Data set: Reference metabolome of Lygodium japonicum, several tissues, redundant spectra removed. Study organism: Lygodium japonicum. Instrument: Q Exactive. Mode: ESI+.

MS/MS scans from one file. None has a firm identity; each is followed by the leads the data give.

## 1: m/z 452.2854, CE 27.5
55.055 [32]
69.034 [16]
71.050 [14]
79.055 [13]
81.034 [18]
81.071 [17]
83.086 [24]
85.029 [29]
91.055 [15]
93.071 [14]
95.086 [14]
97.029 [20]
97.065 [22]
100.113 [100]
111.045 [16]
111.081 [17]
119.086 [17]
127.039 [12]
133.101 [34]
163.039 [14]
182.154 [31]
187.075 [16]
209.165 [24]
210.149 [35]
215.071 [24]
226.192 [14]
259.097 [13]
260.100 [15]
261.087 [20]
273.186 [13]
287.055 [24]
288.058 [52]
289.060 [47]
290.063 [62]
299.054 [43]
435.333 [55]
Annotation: Small ions: 133.101 C10H13+, 127.039 C6H7O3+, 119.086 C9H11+, 111.081 C7H11O+, 111.045 C6H7O2+, 100.113 C6H14N+, 97.065 C6H9O+, 97.029 C5H5O2+, 95.086 C7H11+, 93.071 C7H9+, 91.055 C7H7+, 85.029 C4H5O2+, 83.086 C6H11+, 81.071 C6H9+, 81.034 C5H5O+, 79.055 C6H7+, 71.050 C4H7O+. Often a marker: 91.055 (benzyl or tropylium); isomers are possible.

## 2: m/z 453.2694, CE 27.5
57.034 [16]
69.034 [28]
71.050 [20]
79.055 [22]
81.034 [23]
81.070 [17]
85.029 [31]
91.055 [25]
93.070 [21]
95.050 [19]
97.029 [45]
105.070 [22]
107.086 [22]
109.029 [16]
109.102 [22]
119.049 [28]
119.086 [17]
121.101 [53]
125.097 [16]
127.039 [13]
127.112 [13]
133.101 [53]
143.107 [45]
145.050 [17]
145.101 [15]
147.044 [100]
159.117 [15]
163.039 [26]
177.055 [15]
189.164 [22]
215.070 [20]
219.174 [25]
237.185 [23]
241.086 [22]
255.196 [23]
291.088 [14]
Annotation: C21H41O10+; most likely C21H40O10 as [M+H]+. No structure assigned. Estimated probability 0.89.
Fragment ions: 57.034 C3H5O+; 69.034 C4H5O+; 71.050 C4H7O+; 79.055 C6H7+; 81.034 C5H5O+; 81.070 C6H9+; 85.029 C4H5O2+; 91.055 C7H7+; 93.070 C7H9+; 95.050 C6H7O+; 97.029 C5H5O2+; 105.070 C8H9+; 107.086 C8H11+; 109.029 C6H5O2+; 109.102 C8H13+; 119.049 C8H7O+; 119.086 C9H11+; 121.101 C9H13+; 125.097 C8H13O+; 127.039 C6H7O3+; 127.112 C8H15O+; 133.101 C10H13+; 143.107 C8H15O2+; 145.050 C6H9O4+; 145.101 C11H13+; 147.044 C9H7O2+; 159.117 C12H15+; 163.039 C9H7O3+; 177.055 C10H9O3+; 189.164 C14H21+; 215.070 C13H11O3+; 237.185 C15H25O2+; 241.086 C15H13O3+; 255.196 C15H27O3+

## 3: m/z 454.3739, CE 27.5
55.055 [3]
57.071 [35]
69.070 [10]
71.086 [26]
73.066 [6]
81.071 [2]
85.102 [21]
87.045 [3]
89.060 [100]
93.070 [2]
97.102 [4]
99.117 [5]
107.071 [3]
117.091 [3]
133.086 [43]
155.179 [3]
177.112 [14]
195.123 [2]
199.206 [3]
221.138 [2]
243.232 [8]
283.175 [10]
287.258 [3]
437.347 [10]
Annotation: [M+NH4]+ of C23H48O7; a weak lead is CCCCCCCCCCCOCCOCCOCCOCCOCCOCCO or something close to it. Class: Organooxygen compounds. Estimated probability 0.66.
Candidates for C23H48O7 [M+NH4]+, with the chance of each: CCCCCCCCCCCOCCOCCOCCOCCOCCOCCO (0.66); other (0.34)
Fragment ions: 57.071 C4H9+; 69.070 C5H9+; 71.086 C5H11+; 73.066 C4H9O+; 85.102 C6H13+; 89.060 C4H9O2+; 99.117 C7H15+; 133.086 C6H13O3+; 177.112 C8H17O4+; 243.232 C15H31O2+; 283.175 C12H27O7+; 437.347 C23H49O7+

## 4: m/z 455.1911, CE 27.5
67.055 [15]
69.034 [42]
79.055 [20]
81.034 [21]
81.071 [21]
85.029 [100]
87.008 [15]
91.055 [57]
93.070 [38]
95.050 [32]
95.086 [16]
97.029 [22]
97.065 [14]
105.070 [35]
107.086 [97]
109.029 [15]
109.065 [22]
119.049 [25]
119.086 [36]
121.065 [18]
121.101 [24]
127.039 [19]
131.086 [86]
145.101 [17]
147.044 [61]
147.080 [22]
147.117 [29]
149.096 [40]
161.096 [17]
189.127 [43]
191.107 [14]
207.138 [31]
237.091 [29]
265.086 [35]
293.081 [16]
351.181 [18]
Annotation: Ion formula probably C22H31O10+. Estimated probability 0.78.
Fragment ions: 67.055 C5H7+; 69.034 C4H5O+; 79.055 C6H7+; 81.034 C5H5O+; 81.071 C6H9+; 85.029 C4H5O2+; 87.008 C3H3O3+; 91.055 C7H7+; 93.070 C7H9+; 95.050 C6H7O+; 95.086 C7H11+; 97.029 C5H5O2+; 97.065 C6H9O+; 105.070 C8H9+; 107.086 C8H11+; 109.029 C6H5O2+; 109.065 C7H9O+; 119.049 C8H7O+; 119.086 C9H11+; 121.065 C8H9O+; 121.101 C9H13+; 127.039 C6H7O3+; 131.086 C10H11+; 145.101 C11H13+; 147.044 C9H7O2+; 147.080 C10H11O+; 147.117 C11H15+; 149.096 C10H13O+; 161.096 C11H13O+; 189.127 C13H17O+; 191.107 C12H15O2+; 207.138 C13H19O2+; 237.091 C16H13O2+; 351.181 C19H27O6+

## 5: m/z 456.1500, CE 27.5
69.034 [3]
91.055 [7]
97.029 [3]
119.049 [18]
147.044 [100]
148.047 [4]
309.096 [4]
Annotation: Ion formula probably C20H26NO11+. Estimated probability 0.74.
Fragment ions: 91.055 C7H7+; 119.049 C8H7O+; 147.044 C9H7O2+

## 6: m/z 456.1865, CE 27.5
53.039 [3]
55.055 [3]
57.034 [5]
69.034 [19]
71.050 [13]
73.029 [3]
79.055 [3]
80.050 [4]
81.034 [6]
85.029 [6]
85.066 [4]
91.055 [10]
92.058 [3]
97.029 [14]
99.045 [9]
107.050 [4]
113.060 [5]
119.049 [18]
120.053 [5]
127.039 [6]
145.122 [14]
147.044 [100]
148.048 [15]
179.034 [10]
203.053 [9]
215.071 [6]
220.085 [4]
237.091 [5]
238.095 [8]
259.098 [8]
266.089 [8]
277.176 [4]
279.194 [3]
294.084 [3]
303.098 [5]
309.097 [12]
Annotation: Small ions: 127.039 C6H7O3+, 99.045 C5H7O2+, 97.029 C5H5O2+, 91.055 C7H7+, 85.029 C4H5O2+.

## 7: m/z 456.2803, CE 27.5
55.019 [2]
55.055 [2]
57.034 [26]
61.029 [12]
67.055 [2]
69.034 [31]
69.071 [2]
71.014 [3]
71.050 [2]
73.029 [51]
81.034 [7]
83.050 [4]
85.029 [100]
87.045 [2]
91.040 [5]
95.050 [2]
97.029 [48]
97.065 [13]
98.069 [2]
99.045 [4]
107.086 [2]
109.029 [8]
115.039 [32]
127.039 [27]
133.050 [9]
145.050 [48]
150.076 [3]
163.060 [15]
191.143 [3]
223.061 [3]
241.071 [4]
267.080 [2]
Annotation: [M+NH4]+ of C20H38O10; a weak lead is CCCCCCCCOC1OC(COC2OC(C)C(O)C(O)C2O)C(O)C(O)C1O or something close to it. Class: Fatty Acyls. Estimated probability 0.52.
Fragment ions: 57.034 C3H5O+; 61.029 C2H5O2+; 69.034 C4H5O+; 73.029 C3H5O2+; 81.034 C5H5O+; 85.029 C4H5O2+; 91.040 C3H7O3+; 97.029 C5H5O2+; 97.065 C6H9O+; 99.045 C5H7O2+; 109.029 C6H5O2+; 115.039 C5H7O3+; 127.039 C6H7O3+; 133.050 C5H9O4+; 145.050 C6H9O4+; 163.060 C6H11O5+; 241.071 C11H13O6+

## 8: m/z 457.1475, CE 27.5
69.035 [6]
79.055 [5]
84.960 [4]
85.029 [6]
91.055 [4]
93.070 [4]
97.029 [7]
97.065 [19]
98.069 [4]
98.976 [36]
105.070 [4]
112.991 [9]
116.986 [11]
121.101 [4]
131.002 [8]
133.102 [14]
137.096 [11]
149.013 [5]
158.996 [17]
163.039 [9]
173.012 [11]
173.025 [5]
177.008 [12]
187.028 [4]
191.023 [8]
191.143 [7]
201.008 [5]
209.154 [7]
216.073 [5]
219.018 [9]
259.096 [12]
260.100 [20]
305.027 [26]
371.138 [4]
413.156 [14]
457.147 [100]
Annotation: Small ions: 137.096 C9H13O+, 133.102 C10H13+, 121.101 C9H13+, 105.070 C8H9+, 97.065 C6H9O+, 97.029 C5H5O2+, 93.070 C7H9+, 91.055 C7H7+, 85.029 C4H5O2+, 79.055 C6H7+.

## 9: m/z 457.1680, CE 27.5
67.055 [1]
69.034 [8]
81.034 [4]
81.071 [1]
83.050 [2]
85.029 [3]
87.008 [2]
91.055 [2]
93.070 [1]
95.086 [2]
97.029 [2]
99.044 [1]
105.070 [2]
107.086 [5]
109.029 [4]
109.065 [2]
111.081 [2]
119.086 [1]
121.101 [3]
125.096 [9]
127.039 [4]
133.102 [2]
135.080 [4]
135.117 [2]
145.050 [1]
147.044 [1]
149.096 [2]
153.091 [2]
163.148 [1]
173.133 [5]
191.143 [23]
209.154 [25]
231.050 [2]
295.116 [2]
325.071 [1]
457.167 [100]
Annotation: Small ions: 173.133 C13H17+, 163.148 C12H19+, 149.096 C10H13O+, 135.117 C10H15+, 135.080 C9H11O+, 133.102 C10H13+, 127.039 C6H7O3+, 125.096 C8H13O+, 121.101 C9H13+, 119.086 C9H11+, 111.081 C7H11O+, 109.065 C7H9O+, 109.029 C6H5O2+, 107.086 C8H11+, 105.070 C8H9+, 99.044 C5H7O2+, 97.029 C5H5O2+, 95.086 C7H11+, 91.055 C7H7+, 87.008 C3H3O3+, 85.029 C4H5O2+, 83.050 C5H7O+, 81.071 C6H9+, 81.034 C5H5O+, 67.055 C5H7+. Ranked ion formulas (unconfirmed): C25H29O6S+ (score 0.36, explains 87%); C19H30NaO11+ (score 0.16, explains 90%).

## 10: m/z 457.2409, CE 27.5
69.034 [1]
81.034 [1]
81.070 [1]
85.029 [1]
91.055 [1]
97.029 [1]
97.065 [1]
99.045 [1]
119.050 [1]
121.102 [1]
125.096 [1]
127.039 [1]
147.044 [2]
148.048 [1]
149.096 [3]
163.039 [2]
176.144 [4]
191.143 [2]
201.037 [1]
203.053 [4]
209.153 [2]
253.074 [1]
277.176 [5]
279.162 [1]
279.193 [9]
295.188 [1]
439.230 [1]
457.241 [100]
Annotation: Ion formula probably C21H38NaO9+. Estimated probability 0.83.
Fragment ions: 69.034 C4H5O+; 81.034 C5H5O+; 81.070 C6H9+; 85.029 C4H5O2+; 91.055 C7H7+; 97.029 C5H5O2+; 97.065 C6H9O+; 99.045 C5H7O2+; 119.050 C8H7O+; 121.102 C9H13+; 125.096 C8H13O+; 127.039 C6H7O3+; 147.044 C9H7O2+; 149.096 C10H13O+; 163.039 C9H7O3+; 191.143 C13H19O+; 201.037 C6H10NaO6+; 203.053 C6H12NaO6+; 279.193 C15H28NaO3+; 295.188 C15H28NaO4+; 439.230 C21H36NaO8+; 457.241 precursor

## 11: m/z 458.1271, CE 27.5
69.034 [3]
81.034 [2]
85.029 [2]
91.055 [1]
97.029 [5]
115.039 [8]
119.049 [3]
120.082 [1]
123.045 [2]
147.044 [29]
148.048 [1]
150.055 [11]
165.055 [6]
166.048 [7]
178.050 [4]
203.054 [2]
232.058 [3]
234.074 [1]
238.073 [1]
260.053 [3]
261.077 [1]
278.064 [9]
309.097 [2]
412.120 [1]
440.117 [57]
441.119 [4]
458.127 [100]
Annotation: Neutral losses: H2O to 440.117, C6H12O6 to 278.064. Ranked ion formulas (unconfirmed): C23H24NO7S+ (score 0.67, explains 82%). Top candidate: [M+H]+ of C23H23NO7S. If C23H24NO7S+: assigned ions: 440.117 C23H22NO6S+, 278.064 C17H12NOS+, 260.053 C17H10NS+, 178.050 C9H8NO3+, 165.055 C9H9O3+, 150.055 C8H8NO2+, 147.044 C9H7O2+, 119.049 C8H7O+, 115.039 C5H7O3+, 97.029 C5H5O2+, 85.029 C4H5O2+, 69.034 C4H5O+.

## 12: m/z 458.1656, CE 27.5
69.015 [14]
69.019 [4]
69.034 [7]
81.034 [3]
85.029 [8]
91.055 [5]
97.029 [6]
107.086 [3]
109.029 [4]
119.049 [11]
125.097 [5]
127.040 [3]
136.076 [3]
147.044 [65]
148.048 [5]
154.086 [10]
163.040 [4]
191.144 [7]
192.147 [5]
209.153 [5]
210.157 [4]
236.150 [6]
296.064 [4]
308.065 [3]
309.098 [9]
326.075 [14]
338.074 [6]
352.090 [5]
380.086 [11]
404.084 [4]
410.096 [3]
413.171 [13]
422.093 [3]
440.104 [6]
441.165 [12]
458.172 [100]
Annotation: Small ions: 154.086 C8H12NO2+, 136.076 C8H10NO+, 127.040 C6H7O3+, 125.097 C8H13O+, 109.029 C6H5O2+, 97.029 C5H5O2+, 91.055 C7H7+, 85.029 C4H5O2+, 81.034 C5H5O+.

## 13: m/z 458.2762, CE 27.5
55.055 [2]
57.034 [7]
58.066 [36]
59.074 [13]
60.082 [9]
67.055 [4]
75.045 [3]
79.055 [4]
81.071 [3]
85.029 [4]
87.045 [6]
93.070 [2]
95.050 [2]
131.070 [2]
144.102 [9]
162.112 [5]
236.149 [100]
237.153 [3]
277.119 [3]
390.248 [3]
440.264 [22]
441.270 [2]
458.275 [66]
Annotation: Small ions: 144.102 C7H14NO2+, 87.045 C4H7O2+.

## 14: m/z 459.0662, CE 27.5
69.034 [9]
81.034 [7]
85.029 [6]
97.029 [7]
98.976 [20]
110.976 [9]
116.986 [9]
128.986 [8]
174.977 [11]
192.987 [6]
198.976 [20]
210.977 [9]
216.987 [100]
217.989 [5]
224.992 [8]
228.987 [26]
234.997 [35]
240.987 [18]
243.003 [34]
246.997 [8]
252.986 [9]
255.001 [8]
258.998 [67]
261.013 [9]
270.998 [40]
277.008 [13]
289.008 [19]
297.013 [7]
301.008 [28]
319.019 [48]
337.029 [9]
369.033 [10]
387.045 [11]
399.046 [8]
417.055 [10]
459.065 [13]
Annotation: Small ions: 97.029 C5H5O2+, 85.029 C4H5O2+, 81.034 C5H5O+.

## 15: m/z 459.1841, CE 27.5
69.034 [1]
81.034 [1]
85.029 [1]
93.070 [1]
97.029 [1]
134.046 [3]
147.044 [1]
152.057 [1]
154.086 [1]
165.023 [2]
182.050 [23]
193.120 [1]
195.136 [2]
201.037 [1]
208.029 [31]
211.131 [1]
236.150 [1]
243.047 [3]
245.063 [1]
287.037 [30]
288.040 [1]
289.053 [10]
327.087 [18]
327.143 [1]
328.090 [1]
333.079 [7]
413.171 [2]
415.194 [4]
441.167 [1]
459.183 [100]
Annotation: Neutral losses: CO2 to 415.194. Small ions: 134.046 C5H4N5+.

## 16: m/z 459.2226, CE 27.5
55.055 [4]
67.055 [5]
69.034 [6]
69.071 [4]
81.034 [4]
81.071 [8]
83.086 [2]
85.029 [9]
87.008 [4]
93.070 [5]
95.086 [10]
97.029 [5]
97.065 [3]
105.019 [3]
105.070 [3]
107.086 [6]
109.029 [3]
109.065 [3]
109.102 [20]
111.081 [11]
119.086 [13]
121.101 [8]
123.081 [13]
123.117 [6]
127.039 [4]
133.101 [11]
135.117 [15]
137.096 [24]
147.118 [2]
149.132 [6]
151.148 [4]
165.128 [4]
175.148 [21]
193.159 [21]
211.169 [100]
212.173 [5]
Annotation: [M+H]+ of C22H34O10; a weak lead is CC1=CC(=O)CC(C)(C)C1CCC(C)OC1OC(COC(=O)CC(=O)O)C(O)C(O)C1O or something close to it. Class: Fatty Acyls. Estimated probability 0.67.
Candidates for C22H34O10 [M+H]+, with the chance of each: CC1=CC(=O)CC(C)(C)C1CCC(C)OC1OC(COC(=O)CC(=O)O)C(O)C(O)C1O (0.67); other (0.33)
Fragment ions: 67.055 C5H7+; 69.034 C4H5O+; 81.034 C5H5O+; 81.071 C6H9+; 85.029 C4H5O2+; 87.008 C3H3O3+; 93.070 C7H9+; 95.086 C7H11+; 97.029 C5H5O2+; 107.086 C8H11+; 109.102 C8H13+; 111.081 C7H11O+; 119.086 C9H11+; 121.101 C9H13+; 123.081 C8H11O+; 123.117 C9H15+; 127.039 C6H7O3+; 133.101 C10H13+; 135.117 C10H15+; 137.096 C9H13O+; 149.132 C11H17+; 165.128 C11H17O+; 175.148 C13H19+; 193.159 C13H21O+; 211.169 C13H23O2+
